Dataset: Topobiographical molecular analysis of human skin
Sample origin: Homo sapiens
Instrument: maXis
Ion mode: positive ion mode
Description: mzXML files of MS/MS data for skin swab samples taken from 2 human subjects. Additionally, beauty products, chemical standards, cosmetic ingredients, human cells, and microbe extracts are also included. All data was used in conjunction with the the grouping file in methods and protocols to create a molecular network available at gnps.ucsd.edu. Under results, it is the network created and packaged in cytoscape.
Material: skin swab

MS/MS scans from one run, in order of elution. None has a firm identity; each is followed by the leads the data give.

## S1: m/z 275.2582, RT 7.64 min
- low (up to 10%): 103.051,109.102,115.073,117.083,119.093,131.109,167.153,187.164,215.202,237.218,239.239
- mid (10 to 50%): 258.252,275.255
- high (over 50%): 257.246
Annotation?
Likely formula C16H34O3 ([M+H]+, ion C16H35O3+). Estimated probability 0.73.
Peak assignments: m/z 109.102 C8H13+ | m/z 115.073 C6H11O2+ | m/z 215.202 C13H27O2+ loss of C3H8O | m/z 257.246 C16H33O2+ loss of H2O | m/z 275.255 C16H35O3+ (precursor)

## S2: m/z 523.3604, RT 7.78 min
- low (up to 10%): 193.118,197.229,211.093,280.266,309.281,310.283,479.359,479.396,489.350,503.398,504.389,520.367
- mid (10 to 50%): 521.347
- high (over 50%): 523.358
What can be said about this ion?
The ion is C28H52NaO7+. This ion alone may not settle the call.

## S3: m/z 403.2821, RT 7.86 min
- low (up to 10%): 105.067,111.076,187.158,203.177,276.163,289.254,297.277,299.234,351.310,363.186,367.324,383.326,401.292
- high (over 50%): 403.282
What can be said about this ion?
Ion formula probably C23H40NaO4+. This ion alone may not settle the call.

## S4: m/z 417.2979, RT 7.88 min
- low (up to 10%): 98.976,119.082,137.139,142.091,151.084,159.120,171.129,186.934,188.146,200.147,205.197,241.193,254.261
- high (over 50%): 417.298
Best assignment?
Ion formula probably C24H42NaO4+. This ion alone may not settle the call.

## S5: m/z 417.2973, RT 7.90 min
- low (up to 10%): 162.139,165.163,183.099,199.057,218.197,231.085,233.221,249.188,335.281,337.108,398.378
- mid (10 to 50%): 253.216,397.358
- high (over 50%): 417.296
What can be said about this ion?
Ion formula probably C24H42NaO4+. This ion alone may not settle the call.

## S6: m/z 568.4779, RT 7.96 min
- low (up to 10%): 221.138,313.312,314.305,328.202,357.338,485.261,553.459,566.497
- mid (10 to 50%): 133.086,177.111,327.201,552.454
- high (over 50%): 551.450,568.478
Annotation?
[M+NH4]+ of C30H62O8; a weak lead is CCCCCCCCCCCCCCCCOCCOCCOCCOCCOCCOCCOCCO or something close to it. Likely class: Organooxygen compounds. Estimated probability 0.52.
Peak assignments: m/z 327.201 C14H31O8+ | m/z 551.450 C30H63O8+ loss of NH3 | m/z 568.478 C30H66NO8+ (precursor)
Possible structures for C30H62O8 [M+NH4]+ (probability): CCCCCCCCCCCCCCCCOCCOCCOCCOCCOCCOCCOCCO, p=0.52 | CCCCCCCCC(CCCCCC)COCCOCCOCCOCCOCCOCCOCCO, p=0.04 | other, p=0.44

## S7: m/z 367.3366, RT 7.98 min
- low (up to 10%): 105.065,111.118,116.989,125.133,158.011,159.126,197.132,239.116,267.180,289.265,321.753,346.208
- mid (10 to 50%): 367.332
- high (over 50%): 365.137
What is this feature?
Ion formula probably C27H43+. This scan alone may not settle the call. Some main peaks are unassigned, so the spectrum may be mixed.

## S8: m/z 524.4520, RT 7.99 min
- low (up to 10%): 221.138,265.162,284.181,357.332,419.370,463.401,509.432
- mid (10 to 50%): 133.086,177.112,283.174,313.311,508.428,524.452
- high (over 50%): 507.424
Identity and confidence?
[M+NH4]+ of C28H58O7; a weak lead is CCCCCCCCCCCCCCCCOCCOCCOCCOCCOCCOCCO or something close to it. Likely class: Organooxygen compounds. Estimated probability 0.51.
Peak assignments: m/z 265.162 C12H25O6+ | m/z 283.174 C12H27O7+ | m/z 463.401 C26H55O6+ loss of C2H7NO | m/z 507.424 C28H59O7+ loss of NH3 | m/z 524.452 C28H62NO7+ (precursor)
Possible structures for C28H58O7 [M+NH4]+ (probability): CCCCCCCCCCCCCCCCOCCOCCOCCOCCOCCOCCO, p=0.51 | other, p=0.49

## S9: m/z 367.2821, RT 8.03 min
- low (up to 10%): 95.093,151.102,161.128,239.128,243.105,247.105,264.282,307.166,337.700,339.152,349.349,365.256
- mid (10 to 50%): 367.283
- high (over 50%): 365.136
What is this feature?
The ion is C20H40NaO4+. This ion alone may not settle the call. Some main peaks are unassigned, so the spectrum may be mixed.

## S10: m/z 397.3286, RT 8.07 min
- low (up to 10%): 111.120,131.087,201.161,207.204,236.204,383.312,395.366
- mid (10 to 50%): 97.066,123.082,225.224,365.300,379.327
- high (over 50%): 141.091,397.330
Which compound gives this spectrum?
Ion formula probably C24H45O4+. This scan alone may not settle the call. Estimated probability 0.85.
Peak assignments: m/z 123.082 C8H11O+ | m/z 141.091 C8H13O2+ | m/z 201.161 C15H21+ | m/z 365.300 C23H41O3+ loss of CH4O | m/z 383.312 C23H43O4+ loss of CH2 | m/z 397.330 C24H45O4+ (precursor)

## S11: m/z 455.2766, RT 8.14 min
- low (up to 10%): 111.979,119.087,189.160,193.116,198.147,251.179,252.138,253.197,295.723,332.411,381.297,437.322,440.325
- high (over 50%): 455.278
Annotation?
Ion formula probably C26H40NaO5+. This ion alone may not settle the call.

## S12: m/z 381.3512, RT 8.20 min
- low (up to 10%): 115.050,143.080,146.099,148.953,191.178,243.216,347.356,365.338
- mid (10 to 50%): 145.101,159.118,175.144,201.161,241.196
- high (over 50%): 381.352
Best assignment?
Ion formula probably C28H45+. This scan alone may not settle the call.

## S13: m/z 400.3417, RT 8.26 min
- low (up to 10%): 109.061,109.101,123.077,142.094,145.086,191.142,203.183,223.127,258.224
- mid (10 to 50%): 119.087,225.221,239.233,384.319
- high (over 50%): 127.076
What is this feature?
Ion formula probably C23H46NO4+. Estimated probability 0.88.
Peak assignments: m/z 109.101 C8H13+ | m/z 119.087 C9H11+ | m/z 127.076 C7H11O2+ | m/z 145.086 C7H13O3+ | m/z 191.142 C13H19O+ | m/z 225.221 C15H29O+ | m/z 239.233 C16H31O+

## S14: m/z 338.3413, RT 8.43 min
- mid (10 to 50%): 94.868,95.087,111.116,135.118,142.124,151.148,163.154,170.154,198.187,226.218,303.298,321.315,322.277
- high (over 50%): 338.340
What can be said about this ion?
Ion formula probably C22H44NO+.

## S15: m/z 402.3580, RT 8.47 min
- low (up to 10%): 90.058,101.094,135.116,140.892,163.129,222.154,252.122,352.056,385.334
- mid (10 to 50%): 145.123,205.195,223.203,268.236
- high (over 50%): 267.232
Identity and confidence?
Likely formula C23H44O4 ([M+NH4]+, ion C23H48NO4+). Some main peaks are unassigned, so the spectrum may be mixed.

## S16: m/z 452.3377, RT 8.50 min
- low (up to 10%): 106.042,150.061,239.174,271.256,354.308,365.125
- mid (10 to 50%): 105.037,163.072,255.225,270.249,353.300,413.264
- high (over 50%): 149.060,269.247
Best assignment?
Ion formula probably C26H46NO5+. This ion alone may not settle the call. Estimated probability 0.74.
Peak assignments: m/z 149.060 C9H9O2+ | m/z 269.247 C17H33O2+ | m/z 353.300 C22H41O3+ loss of C4H5NO2

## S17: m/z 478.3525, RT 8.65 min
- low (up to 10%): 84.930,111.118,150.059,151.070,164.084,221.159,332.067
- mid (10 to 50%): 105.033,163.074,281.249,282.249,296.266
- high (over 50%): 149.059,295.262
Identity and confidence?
Ion formula probably C28H48NO5+. Estimated probability 0.53.
Peak assignments: m/z 105.033 C7H5O+ | m/z 111.118 C8H15+ | m/z 149.059 C9H9O2+ | m/z 163.074 C10H11O2+ | m/z 281.249 C18H33O2+ | m/z 295.262 C19H35O2+

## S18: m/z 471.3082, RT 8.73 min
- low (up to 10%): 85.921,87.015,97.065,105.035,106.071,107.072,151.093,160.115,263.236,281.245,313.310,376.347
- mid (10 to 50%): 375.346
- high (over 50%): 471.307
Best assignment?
The ion is C27H44NaO5+. This ion alone may not settle the call.

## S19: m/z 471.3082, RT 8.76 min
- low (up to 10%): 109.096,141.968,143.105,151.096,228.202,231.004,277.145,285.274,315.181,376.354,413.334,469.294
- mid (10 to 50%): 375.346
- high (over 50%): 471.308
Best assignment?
The ion is C27H44NaO5+. This ion alone may not settle the call.

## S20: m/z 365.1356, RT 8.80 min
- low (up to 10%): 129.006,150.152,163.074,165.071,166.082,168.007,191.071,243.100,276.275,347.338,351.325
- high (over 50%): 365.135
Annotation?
Ion formula probably C20H22NaO5+. This scan alone may not settle the call.

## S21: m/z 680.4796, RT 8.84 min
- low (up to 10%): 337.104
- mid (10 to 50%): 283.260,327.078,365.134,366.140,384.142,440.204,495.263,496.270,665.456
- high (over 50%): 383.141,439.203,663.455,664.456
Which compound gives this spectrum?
[M+NH4]+ of C42H63O4P, probably Tris(2,4-di-tert-butylphenyl)phosphate, CC(C)(C)c1ccc(OP(=O)(Oc2ccc(C(C)(C)C)cc2C(C)(C)C)Oc2ccc(C(C)(C)C)cc2C(C)(C)C)c(C(C)(C)C)c1. Estimated probability 0.82.
Peak assignments: m/z 383.141 C22H24O4P+ | m/z 439.203 C26H32O4P+ | m/z 495.263 C30H40O4P+ | m/z 663.455 C42H64O4P+ loss of NH3
Possible structures for C42H63O4P [M+NH4]+ (probability): Tris(2,4-di-tert-butylphenyl)phosphate, CC(C)(C)c1ccc(OP(=O)(Oc2ccc(C(C)(C)C)cc2C(C)(C)C)Oc2ccc(C(C)(C)C)cc2C(C)(C)C)c(C(C)(C)C)c1, p=0.82 | other, p=0.18

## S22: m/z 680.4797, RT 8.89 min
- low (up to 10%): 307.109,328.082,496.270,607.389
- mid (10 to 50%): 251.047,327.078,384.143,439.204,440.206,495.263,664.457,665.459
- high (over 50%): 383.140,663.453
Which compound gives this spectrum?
[M+NH4]+ of C42H63O4P, probably Tris(2,4-di-tert-butylphenyl)phosphate, CC(C)(C)c1ccc(OP(=O)(Oc2ccc(C(C)(C)C)cc2C(C)(C)C)Oc2ccc(C(C)(C)C)cc2C(C)(C)C)c(C(C)(C)C)c1. Estimated probability 0.84.
Peak assignments: m/z 383.140 C22H24O4P+ | m/z 439.204 C26H32O4P+ | m/z 495.263 C30H40O4P+ | m/z 607.389 C38H56O4P+ loss of C4H11N | m/z 663.453 C42H64O4P+ loss of NH3
Possible structures for C42H63O4P [M+NH4]+ (probability): Tris(2,4-di-tert-butylphenyl)phosphate, CC(C)(C)c1ccc(OP(=O)(Oc2ccc(C(C)(C)C)cc2C(C)(C)C)Oc2ccc(C(C)(C)C)cc2C(C)(C)C)c(C(C)(C)C)c1, p=0.84 | other, p=0.16

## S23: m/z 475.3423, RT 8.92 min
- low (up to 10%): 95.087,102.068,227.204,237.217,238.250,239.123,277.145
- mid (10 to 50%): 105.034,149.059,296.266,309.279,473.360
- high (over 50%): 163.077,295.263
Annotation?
[M+H]+ of C29H46O5; a weak lead is 2-[2-[(Z)-octadec-9-enoyl]oxyethoxy]ethyl benzoate, CCCCCCCCC=CCCCCCCCC(=O)OCCOCCOC(=O)c1ccccc1 or something close to it. This scan alone may not settle the call. Estimated probability 0.58.
Peak assignments: m/z 95.087 C7H11+ | m/z 105.034 C7H5O+ | m/z 149.059 C9H9O2+ | m/z 277.145 C16H21O4+ | m/z 295.263 C19H35O2+ | m/z 309.279 C20H37O2+
Possible structures for C29H46O5 [M+H]+ (probability): 2-[2-[(Z)-octadec-9-enoyl]oxyethoxy]ethyl benzoate, CCCCCCCCC=CCCCCCCCC(=O)OCCOCCOC(=O)c1ccccc1, p=0.58 | other, p=0.42

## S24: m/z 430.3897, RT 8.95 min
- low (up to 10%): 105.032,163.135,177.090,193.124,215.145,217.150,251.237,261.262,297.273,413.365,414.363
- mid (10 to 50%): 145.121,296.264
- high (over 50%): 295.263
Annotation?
Ion formula probably C25H52NO4+. Some main peaks are unassigned, so the spectrum may be mixed.

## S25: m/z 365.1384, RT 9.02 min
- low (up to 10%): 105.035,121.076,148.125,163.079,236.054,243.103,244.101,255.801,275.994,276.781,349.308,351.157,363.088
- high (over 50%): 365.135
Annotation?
Ion formula probably C20H22NaO5+. This scan alone may not settle the call.

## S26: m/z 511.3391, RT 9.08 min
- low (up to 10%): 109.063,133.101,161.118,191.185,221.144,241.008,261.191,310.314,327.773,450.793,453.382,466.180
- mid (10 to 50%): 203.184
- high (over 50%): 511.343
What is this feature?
Ion formula probably C30H48NaO5+. This ion alone may not settle the call.

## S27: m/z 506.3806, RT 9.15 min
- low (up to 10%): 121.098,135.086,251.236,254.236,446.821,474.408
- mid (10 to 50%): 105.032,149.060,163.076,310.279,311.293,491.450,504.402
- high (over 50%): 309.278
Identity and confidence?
Ion formula probably C30H52NO5+. This scan alone may not settle the call. Estimated probability 0.81.
Peak assignments: m/z 105.032 C7H5O+ | m/z 149.060 C9H9O2+ | m/z 163.076 C10H11O2+ | m/z 251.236 C17H31O+ | m/z 309.278 C20H37O2+ | m/z 311.293 C20H39O2+

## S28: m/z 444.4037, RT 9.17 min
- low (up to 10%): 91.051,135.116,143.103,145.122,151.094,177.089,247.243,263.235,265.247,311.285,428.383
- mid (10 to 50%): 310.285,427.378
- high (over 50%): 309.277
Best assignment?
The ion is C26H54NO4+. Some main peaks are unassigned, so the spectrum may be mixed.

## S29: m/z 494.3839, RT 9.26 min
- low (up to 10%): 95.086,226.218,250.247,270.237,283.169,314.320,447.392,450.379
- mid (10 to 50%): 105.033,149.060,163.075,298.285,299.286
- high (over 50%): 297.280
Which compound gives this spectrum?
Likely formula C29H48O5 ([M+NH4]+, ion C29H52NO5+). Likely class: Benzene and substituted derivatives. This scan alone may not settle the call. Estimated probability 0.81.
Peak assignments: m/z 95.086 C7H11+ | m/z 105.033 C7H5O+ | m/z 149.060 C9H9O2+ | m/z 163.075 C10H11O2+ | m/z 226.218 C14H28NO+ | m/z 297.280 C19H37O2+
Possible structures for C29H48O5 [M+NH4]+ (probability): CCCCCCCCCCCCCCCC(=O)OCC(C)OCC(C)OC(=O)c1ccccc1 (in silico), p=0.15 | other, p=0.85
